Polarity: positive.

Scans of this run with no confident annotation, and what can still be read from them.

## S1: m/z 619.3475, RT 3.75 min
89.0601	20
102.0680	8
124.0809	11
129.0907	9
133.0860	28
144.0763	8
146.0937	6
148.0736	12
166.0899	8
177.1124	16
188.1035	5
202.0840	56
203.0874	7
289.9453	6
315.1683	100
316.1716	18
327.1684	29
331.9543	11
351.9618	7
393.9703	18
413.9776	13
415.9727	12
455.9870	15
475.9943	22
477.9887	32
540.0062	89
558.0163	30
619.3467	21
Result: Tentatively Stercobilinogen, CCC1C(=O)NC(Cc2[nH]c(Cc3[nH]c(CC4NC(=O)C(C)C4CC)c(C)c3CCC(=O)O)c(CCC(=O)O)c2C)C1C (C33H48N4O6, [M+Na]+).

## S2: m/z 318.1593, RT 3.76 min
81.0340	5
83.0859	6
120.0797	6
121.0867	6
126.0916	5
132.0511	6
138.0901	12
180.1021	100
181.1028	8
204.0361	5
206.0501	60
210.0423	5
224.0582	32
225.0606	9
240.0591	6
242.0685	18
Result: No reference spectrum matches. Formula: undetermined. Small ions: 126.0916 C7H12NO+, 121.0867 C5H13O3+, 83.0859 C6H11+, 81.0340 C5H5O+.

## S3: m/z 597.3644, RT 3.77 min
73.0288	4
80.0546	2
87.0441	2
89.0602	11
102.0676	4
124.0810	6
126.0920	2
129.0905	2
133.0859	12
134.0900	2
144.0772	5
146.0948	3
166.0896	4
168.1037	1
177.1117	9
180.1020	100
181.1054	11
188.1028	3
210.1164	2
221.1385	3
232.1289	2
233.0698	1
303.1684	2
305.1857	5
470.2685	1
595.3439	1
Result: Tentatively Stercobilinogen, CCC1C(=O)NC(Cc2[nH]c(Cc3[nH]c(CC4NC(=O)C(C)C4CC)c(C)c3CCC(=O)O)c(CCC(=O)O)c2C)C1C (C33H48N4O6, [M+H]+). This ion alone may not settle the call.
Assigned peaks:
m/z 144.0772 C5H10N3O2+
m/z 180.1020 C10H14NO2+
m/z 305.1857 C17H25N2O3+

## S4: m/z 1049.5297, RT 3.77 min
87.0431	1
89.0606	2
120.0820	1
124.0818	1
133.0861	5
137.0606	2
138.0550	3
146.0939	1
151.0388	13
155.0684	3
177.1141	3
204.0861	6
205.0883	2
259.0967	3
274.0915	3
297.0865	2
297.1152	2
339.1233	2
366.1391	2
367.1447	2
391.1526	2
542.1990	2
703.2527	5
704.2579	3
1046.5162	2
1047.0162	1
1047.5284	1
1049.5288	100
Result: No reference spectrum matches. Formula: undetermined. Small ions: 137.0606 C8H9O2+, 133.0861 C6H13O3+, 89.0606 C4H9O2+. Commonly read as 133.0861 (polyethylene glycol unit), though other structures fit.

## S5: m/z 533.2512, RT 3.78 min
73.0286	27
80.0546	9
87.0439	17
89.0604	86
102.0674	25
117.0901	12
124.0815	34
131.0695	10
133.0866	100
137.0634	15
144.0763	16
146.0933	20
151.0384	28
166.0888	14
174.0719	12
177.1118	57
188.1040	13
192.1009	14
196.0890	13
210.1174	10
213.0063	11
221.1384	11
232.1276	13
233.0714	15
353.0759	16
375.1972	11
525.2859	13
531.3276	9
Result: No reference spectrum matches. Formula: undetermined. Small ions: 144.0763 C5H10N3O2+, 133.0866 C6H13O3+, 89.0604 C4H9O2+, 87.0439 C4H7O2+, 73.0286 C3H5O2+. Commonly read as 133.0866 (polyethylene glycol unit), 89.0604 (polyethylene glycol unit), though other structures fit.

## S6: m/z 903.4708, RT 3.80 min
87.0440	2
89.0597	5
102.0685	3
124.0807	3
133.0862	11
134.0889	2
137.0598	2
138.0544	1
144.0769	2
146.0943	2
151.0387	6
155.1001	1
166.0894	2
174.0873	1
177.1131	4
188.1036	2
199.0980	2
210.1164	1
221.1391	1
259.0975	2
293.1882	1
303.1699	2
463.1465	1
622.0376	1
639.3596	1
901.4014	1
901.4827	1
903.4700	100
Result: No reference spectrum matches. Formula: undetermined. Small ions: 174.0873 C6H12N3O3+, 144.0769 C5H10N3O2+, 133.0862 C6H13O3+, 89.0597 C4H9O2+, 87.0440 C4H7O2+. Commonly read as 133.0862 (polyethylene glycol unit), 89.0597 (polyethylene glycol unit), though other structures fit.

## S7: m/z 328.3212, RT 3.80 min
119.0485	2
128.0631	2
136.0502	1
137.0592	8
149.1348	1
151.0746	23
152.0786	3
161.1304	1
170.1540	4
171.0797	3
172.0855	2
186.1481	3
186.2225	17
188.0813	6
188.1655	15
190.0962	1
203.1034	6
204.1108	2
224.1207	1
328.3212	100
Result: The ion is C20H42NO2+. A better scan would help confirm this.

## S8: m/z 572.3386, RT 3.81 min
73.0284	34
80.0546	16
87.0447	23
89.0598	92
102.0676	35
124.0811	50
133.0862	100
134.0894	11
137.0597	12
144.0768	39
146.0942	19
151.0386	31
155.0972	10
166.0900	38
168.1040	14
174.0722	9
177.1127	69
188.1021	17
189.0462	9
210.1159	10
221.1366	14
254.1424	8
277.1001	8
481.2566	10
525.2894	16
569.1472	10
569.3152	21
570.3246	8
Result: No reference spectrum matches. Formula: undetermined. Small ions: 144.0768 C5H10N3O2+, 133.0862 C6H13O3+, 89.0598 C4H9O2+, 87.0447 C4H7O2+, 73.0284 C3H5O2+. Commonly read as 133.0862 (polyethylene glycol unit), 89.0598 (polyethylene glycol unit), though other structures fit.

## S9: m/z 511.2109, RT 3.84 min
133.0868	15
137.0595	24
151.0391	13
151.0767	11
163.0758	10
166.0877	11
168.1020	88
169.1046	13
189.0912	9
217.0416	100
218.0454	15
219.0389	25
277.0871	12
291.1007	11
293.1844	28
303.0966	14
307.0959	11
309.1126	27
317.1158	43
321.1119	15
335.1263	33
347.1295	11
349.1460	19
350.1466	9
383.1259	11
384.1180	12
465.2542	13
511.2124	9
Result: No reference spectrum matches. Formula: undetermined. Small ions: 133.0868 C6H13O3+.

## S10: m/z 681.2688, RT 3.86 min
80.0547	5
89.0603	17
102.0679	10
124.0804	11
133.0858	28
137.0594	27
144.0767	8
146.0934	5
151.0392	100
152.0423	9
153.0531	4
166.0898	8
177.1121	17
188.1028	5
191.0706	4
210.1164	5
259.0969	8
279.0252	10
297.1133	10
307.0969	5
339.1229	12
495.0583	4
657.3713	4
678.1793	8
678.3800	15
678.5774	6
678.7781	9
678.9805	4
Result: Tentatively Ramonanin B, (rel)-, C=C1C(c2ccc(O)c(OC)c2)OC(c2ccc(O)c(OC)c2)C12CCC1=C(C2)C(c2ccc(O)c(OC)c2)OC1c1ccc(O)c(OC)c1 (C40H40O10, [M+H]+).
Ranked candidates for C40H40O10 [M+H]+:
0.55 Ramonanin B, (rel)-, C=C1C(c2ccc(O)c(OC)c2)OC(c2ccc(O)c(OC)c2)C12CCC1=C(C2)C(c2ccc(O)c(OC)c2)OC1c1ccc(O)c(OC)c1
0.45 something else
Assigned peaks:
m/z 137.0594 C8H9O2+
m/z 151.0392 C8H7O3+
m/z 191.0706 C11H11O3+
m/z 259.0969 C15H15O4+
m/z 297.1133 C18H17O4+
m/z 307.0969 C19H15O4+
m/z 339.1229 C20H19O5+

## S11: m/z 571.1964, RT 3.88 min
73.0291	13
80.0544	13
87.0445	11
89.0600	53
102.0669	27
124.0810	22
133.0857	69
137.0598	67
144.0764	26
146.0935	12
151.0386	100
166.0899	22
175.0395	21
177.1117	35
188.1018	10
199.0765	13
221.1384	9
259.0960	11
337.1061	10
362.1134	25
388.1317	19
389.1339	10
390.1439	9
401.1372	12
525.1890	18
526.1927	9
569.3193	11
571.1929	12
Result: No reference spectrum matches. Formula: undetermined. Small ions: 144.0764 C5H10N3O2+, 89.0600 C4H9O2+, 87.0445 C4H7O2+, 73.0291 C3H5O2+. Commonly read as 89.0600 (polyethylene glycol unit), though other structures fit.

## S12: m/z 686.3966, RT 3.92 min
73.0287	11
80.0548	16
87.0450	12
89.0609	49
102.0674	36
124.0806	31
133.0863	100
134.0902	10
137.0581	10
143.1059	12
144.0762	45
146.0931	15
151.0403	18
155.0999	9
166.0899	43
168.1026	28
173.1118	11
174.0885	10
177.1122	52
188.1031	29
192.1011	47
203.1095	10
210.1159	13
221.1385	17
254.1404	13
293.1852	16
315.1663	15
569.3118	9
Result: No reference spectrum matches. Formula: undetermined. Small ions: 168.1026 C9H14NO2+, 144.0762 C5H10N3O2+, 133.0863 C6H13O3+, 87.0450 C4H7O2+, 73.0287 C3H5O2+. Commonly read as 133.0863 (polyethylene glycol unit), though other structures fit.

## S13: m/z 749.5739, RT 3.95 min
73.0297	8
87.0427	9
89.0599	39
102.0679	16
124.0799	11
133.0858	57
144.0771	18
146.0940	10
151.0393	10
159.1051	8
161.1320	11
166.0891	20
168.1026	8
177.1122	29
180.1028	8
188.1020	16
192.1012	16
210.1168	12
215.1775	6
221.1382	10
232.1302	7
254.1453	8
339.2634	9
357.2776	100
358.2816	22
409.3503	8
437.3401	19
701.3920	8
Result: Ion formula probably C48H77O6+.
Assigned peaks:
m/z 151.0393 C8H7O3+
m/z 161.1320 C12H17+
m/z 357.2776 C24H37O2+
m/z 437.3401 C30H45O2+

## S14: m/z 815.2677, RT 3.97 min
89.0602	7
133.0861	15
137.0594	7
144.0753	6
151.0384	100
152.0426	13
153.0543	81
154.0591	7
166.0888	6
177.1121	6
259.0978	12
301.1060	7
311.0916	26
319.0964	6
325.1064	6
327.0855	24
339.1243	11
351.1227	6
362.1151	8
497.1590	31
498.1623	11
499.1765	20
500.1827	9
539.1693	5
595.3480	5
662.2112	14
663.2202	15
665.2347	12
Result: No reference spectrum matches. Formula: undetermined. Small ions: 133.0861 C6H13O3+, 89.0602 C4H9O2+. Commonly read as 133.0861 (polyethylene glycol unit), though other structures fit.

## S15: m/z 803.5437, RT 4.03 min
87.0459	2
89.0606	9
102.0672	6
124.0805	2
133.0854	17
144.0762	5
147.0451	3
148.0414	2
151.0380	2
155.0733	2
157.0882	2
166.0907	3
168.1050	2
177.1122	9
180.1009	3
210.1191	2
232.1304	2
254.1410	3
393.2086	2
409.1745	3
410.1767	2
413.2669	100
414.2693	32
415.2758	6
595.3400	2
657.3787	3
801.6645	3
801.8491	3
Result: The ion is C48H76NaO8+. A better scan would help confirm this.
Assigned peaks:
m/z 413.2669 C24H38NaO4+
